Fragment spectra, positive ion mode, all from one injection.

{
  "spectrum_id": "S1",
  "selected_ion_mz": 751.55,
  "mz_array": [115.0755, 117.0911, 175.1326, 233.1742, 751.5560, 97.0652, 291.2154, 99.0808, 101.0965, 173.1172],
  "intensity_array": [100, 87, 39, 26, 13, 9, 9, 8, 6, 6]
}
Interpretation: No confident match or formula. RT 547 s.

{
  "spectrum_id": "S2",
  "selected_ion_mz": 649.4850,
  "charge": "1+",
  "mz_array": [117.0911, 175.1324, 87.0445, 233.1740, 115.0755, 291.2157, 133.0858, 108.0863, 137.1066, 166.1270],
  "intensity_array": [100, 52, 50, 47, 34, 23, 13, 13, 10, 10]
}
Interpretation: Low-mass fragments fit 87.0445 C4H7O2+. RT 548 s.

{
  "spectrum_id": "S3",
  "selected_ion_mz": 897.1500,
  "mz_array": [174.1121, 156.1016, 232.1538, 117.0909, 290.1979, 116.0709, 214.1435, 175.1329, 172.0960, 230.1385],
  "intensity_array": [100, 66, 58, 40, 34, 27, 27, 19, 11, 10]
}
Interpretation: Low-mass fragments fit 116.0709 C5H10NO2+. RT 553 s.

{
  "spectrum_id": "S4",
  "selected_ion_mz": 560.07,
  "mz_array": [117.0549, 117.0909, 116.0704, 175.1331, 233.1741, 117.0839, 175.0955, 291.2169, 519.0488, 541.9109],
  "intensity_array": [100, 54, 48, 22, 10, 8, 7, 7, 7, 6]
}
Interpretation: Low-mass fragments fit 117.0549 C5H9O3+, 116.0704 C5H10NO2+. RT 554 s.

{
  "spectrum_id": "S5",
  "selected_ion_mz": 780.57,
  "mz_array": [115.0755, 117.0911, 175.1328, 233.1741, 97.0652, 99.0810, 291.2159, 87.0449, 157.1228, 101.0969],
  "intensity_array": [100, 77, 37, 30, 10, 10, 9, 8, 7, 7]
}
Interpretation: Low-mass fragments fit 101.0969 C6H13O+, 99.0810 C6H11O+, 87.0449 C4H7O2+. RT 559 s.

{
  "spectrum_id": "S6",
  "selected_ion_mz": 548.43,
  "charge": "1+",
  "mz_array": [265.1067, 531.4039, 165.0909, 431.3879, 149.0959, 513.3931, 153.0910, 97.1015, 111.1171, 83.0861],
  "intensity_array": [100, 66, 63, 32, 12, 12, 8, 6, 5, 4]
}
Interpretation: Low-mass fragments fit 111.1171 C8H15+, 97.1015 C7H13+. RT 577 s.

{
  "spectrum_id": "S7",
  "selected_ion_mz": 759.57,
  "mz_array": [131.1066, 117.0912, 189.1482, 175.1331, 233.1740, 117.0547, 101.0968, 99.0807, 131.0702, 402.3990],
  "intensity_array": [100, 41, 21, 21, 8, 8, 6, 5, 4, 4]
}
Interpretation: Low-mass fragments fit 117.0547 C5H9O3+, 101.0968 C6H13O+. RT 591 s.

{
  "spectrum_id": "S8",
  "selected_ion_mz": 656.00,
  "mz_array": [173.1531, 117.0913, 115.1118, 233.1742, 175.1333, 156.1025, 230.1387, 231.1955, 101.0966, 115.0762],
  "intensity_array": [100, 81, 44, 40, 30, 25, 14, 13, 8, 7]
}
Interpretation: Low-mass fragments fit 156.1025 C8H14NO2+, 115.0762 C6H11O2+. RT 593 s.

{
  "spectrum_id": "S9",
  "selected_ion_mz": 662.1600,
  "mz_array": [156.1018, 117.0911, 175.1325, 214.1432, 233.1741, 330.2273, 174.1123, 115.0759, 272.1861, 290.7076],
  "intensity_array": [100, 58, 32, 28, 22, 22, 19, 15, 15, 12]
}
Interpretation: Low-mass fragments fit 115.0759 C6H11O2+. RT 594 s.

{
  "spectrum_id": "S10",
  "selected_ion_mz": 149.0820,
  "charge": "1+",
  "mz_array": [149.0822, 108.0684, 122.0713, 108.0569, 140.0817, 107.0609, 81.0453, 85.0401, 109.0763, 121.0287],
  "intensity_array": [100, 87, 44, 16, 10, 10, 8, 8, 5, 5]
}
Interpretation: Low-mass fragments fit 81.0453 C4H5N2+. RT 598 s.

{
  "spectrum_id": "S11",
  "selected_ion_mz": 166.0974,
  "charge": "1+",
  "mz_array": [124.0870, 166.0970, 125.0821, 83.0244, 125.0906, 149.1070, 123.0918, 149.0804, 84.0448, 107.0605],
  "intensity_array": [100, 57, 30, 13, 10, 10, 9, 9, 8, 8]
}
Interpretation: Low-mass fragments fit 123.0918 C7H11N2+, 84.0448 C4H6NO+, 83.0244 C3H3N2O+. RT 601 s.

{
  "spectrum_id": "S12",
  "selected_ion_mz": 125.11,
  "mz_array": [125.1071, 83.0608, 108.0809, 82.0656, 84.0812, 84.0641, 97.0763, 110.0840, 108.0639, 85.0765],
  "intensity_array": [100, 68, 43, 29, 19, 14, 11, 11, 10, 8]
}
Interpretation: No confident match or formula. RT 602 s.

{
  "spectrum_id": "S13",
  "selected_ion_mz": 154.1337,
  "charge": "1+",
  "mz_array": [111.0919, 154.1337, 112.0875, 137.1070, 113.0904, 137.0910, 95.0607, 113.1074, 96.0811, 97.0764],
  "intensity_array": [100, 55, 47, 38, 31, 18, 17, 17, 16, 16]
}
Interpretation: Low-mass fragments fit 137.1070 C8H13N2+, 113.1074 C6H13N2+, 111.0919 C6H11N2+, 97.0764 C5H9N2+, 96.0811 C6H10N+, 95.0607 C5H7N2+. RT 608 s.

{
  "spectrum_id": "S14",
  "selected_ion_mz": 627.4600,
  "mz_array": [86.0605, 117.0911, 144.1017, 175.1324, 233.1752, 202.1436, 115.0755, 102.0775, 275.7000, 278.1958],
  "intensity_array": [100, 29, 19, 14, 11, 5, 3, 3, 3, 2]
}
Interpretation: Low-mass fragments fit 86.0605 C4H8NO+. RT 618 s.

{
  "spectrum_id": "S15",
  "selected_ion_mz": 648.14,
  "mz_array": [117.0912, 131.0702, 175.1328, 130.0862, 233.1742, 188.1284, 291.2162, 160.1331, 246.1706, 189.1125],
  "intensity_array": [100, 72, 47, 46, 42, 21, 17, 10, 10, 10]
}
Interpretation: Not annotated. RT 619 s.

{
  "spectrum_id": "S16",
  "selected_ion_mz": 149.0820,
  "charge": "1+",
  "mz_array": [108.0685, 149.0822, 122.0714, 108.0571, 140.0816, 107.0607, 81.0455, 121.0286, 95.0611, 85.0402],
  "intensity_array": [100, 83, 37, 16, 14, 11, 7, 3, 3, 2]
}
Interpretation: Low-mass fragments fit 81.0455 C4H5N2+. RT 666 s.

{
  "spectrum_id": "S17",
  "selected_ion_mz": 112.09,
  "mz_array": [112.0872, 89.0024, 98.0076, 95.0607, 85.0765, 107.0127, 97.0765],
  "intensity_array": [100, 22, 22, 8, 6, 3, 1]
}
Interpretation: Unassigned. RT 700 s.

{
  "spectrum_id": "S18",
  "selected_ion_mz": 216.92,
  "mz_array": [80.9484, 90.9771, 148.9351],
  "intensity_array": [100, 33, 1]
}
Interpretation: Probably not a sample metabolite as such: salt cluster ion, C2H2O4ClNa4+. Estimated probability 0.97. RT 712 s.

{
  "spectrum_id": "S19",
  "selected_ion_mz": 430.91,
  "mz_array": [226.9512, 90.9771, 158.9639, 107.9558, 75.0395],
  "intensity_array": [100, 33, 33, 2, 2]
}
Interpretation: Likely inorganic or metal-containing ion. Estimated probability 0.80. RT 713 s.

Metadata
Sample origin: Homo sapiens
Instrument: Q Exactive
Sample metadata: method: Q Exactive; material: feces
Project: AMG SeedGrant
Tags: fecal, American gut, uk gut
